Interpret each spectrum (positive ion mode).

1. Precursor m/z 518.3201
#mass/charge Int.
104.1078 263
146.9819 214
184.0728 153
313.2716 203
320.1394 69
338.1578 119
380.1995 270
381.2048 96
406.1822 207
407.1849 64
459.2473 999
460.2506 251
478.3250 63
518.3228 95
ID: Tentatively the lipid LPC 16:0 (C24H50NO7P, [M+Na]+). A better scan would help confirm this. (p = 0.61). It comes off at 373 s.
Peaks:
- m/z 518.3228 C24H50NNaO7P+ precursor
- m/z 459.2473 C21H41NaO7P+ (C3H9N lost)
- m/z 146.9819 C2H5NaO4P+
- m/z 104.1078 C5H14NO+

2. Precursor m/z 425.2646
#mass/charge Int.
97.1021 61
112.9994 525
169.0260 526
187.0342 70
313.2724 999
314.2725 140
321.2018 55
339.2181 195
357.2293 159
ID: Best ion formula, uncertain: C20H42O7P+. It comes off at 405 s.

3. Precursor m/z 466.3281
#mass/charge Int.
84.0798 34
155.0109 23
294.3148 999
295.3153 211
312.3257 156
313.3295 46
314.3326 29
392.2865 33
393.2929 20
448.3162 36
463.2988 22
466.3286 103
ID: Likely the lipid LPE O-18:1 (C23H48NO6P, [M+H]+). Another ion of the same compound would help confirm this. (p = 0.77). It comes off at 407 s.
Peaks:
- m/z 466.3286 C23H49NO6P+ precursor
- m/z 312.3257 C20H42NO+
- m/z 294.3148 C20H40N+

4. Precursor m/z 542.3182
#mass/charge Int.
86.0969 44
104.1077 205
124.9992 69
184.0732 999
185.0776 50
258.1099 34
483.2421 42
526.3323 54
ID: Best ion formula, uncertain: C26H50NNaO7P+. A better scan would help confirm this. (p = 0.88). It comes off at 365 s.
Peaks:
- m/z 104.1077 C5H14NO+
- m/z 86.0969 C5H12N+

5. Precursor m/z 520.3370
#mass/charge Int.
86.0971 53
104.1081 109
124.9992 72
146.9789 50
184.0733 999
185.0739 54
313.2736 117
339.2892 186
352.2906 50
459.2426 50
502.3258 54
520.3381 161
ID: Tentatively the lipid LPC 18:2 (C26H50NO7P, [M+H]+). (p = 0.61). It comes off at 369 s.
Peaks:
- m/z 520.3381 C26H51NO7P+ precursor
- m/z 339.2892 C21H39O3+
- m/z 313.2736 C19H37O3+
- m/z 184.0733 C5H15NO4P+
- m/z 124.9992 C2H6O4P+
- m/z 86.0971 C5H12N+

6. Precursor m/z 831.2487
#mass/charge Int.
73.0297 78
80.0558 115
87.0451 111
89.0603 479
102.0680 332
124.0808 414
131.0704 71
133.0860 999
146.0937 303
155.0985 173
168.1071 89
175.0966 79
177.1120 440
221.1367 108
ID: Small ions: 89.0603 C4H9O2+. No confident formula. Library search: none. It comes off at 290 s.

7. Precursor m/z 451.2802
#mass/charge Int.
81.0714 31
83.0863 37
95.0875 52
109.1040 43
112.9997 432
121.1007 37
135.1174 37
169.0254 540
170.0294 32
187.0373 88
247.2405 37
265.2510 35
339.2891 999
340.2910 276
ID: [M+H]+ of C22H43O7P; a weak lead is CCCCCCCCC=CCCCCCCCC(=O)OCC(O)COP(=O)(O)OC or something close to it. (p = 0.62). It comes off at 409 s.
Ranked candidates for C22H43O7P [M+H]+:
- CCCCCCCCC=CCCCCCCCC(=O)OCC(O)COP(=O)(O)OC (0.62)
- CCCCCCCCC=CCCCCCCCC(=O)OC(CO)COP(=O)(O)OC (0.08)
- other (0.30)
Peaks:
- m/z 339.2891 C21H39O3+
- m/z 187.0373 C4H12O6P+
- m/z 169.0254 C4H10O5P+
- m/z 112.9997 CH6O4P+

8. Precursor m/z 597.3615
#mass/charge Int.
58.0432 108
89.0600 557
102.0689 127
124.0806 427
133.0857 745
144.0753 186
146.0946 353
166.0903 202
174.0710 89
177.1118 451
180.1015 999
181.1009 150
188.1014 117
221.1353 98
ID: [M+H]+ of C33H48N4O6; best candidate, uncertain: Stercobilinogen, CCC1C(=O)NC(Cc2[nH]c(Cc3[nH]c(CC4NC(=O)C(C)C4CC)c(C)c3CCC(=O)O)c(CCC(=O)O)c2C)C1C. (p = 0.70). It comes off at 315 s.
Ranked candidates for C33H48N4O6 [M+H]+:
- Stercobilinogen, CCC1C(=O)NC(Cc2[nH]c(Cc3[nH]c(CC4NC(=O)C(C)C4CC)c(C)c3CCC(=O)O)c(CCC(=O)O)c2C)C1C (0.70)
- other (0.30)
Peaks:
- m/z 181.1009 C14H13+
- m/z 180.1015 C10H14NO2+

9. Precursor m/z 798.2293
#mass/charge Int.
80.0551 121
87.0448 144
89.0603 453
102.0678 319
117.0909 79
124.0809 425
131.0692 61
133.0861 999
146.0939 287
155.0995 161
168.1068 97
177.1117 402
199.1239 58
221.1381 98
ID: Small ions: 117.0909 C6H13O2+, 89.0603 C4H9O2+. No confident formula. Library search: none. It comes off at 289 s.

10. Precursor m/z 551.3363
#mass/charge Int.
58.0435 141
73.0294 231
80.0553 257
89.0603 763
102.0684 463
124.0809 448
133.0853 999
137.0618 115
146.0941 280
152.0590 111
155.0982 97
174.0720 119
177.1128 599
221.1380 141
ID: Small ions: 89.0603 C4H9O2+. No confident formula. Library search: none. It comes off at 301 s.

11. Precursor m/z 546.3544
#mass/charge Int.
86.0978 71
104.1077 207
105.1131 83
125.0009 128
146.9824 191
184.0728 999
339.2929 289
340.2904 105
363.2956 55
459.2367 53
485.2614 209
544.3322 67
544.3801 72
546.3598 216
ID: Likely formula C28H52NO7P ([M+H]+, ion C28H53NO7P+). A better scan would help confirm this. (p = 0.78). It comes off at 376 s.
Peaks:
- m/z 546.3598 C28H53NO7P+ precursor
- m/z 184.0728 C5H15NO4P+
- m/z 104.1077 C5H14NO+

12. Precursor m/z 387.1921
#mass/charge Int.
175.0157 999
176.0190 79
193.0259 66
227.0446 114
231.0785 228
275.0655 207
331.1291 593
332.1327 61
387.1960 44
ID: Best ion formula, uncertain: C19H32O6P+. (p = 0.66). It comes off at 337 s.
Ranked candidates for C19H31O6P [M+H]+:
- CC(C)(C)c1ccc(OP2(=O)OCC(CO)(CO)CO2)c(C(C)(C)C)c1 (in silico) (0.18)
- other (0.82)
Peaks:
- m/z 387.1960 C19H32O6P+ precursor
- m/z 231.0785 C10H16O4P+
- m/z 193.0259 C6H10O5P+
- m/z 175.0157 C6H8O4P+

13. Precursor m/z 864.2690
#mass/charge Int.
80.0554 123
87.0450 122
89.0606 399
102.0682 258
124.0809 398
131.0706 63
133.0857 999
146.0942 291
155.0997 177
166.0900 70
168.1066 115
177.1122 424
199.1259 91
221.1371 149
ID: No confident formula. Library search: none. It comes off at 292 s.

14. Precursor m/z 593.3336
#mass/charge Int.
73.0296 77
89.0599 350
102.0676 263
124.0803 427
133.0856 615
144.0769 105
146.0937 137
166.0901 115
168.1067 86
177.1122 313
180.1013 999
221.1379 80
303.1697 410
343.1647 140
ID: [M+H]+ of C33H44N4O6; best candidate, uncertain: Urobilinogen, CCC1=C(C)C(Cc2[nH]c(Cc3[nH]c(CC4NC(=O)C(C)=C4CC)c(C)c3CCC(=O)O)c(CCC(=O)O)c2C)NC1=O. (p = 0.56). It comes off at 311 s.
Ranked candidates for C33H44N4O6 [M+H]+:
- Urobilinogen, CCC1=C(C)C(Cc2[nH]c(Cc3[nH]c(CC4NC(=O)C(C)=C4CC)c(C)c3CCC(=O)O)c(CCC(=O)O)c2C)NC1=O (0.56)
- CCC1=C(C)C(Cc2[nH]c(Cc3[nH]c(CC4NC(=O)C(CC)=C4C)c(C)c3CCC(=O)O)c(CCC(=O)O)c2C)NC1=O (0.08)
- other (0.36)
Peaks:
- m/z 343.1647 C19H23N2O4+
- m/z 303.1697 C17H23N2O3+
- m/z 180.1013 C10H14NO2+

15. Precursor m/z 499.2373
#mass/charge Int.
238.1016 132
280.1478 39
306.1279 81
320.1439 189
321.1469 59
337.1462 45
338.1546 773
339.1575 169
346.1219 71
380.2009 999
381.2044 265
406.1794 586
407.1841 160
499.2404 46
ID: [M+H]+ of C31H31FN2O3, probably CC(C)c1c(C(=O)Nc2ccccc2)c(-c2ccccc2)c(-c2ccc(F)cc2)n1CCCCC(=O)O. (p = 0.74). It comes off at 384 s.
Ranked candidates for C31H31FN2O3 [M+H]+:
- CC(C)c1c(C(=O)Nc2ccccc2)c(-c2ccccc2)c(-c2ccc(F)cc2)n1CCCCC(=O)O (0.74)
- other (0.26)
Peaks:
- m/z 499.2404 C31H32FN2O3+ precursor
- m/z 406.1794 C28H24NO2+ (C3H8FNO lost)

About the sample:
Organism or sample type: Homo sapiens
Mass spectrometer: impact
Run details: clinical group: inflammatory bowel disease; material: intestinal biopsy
Tags: IBD, Biopsy, GNPS, metabolomics
MassIVE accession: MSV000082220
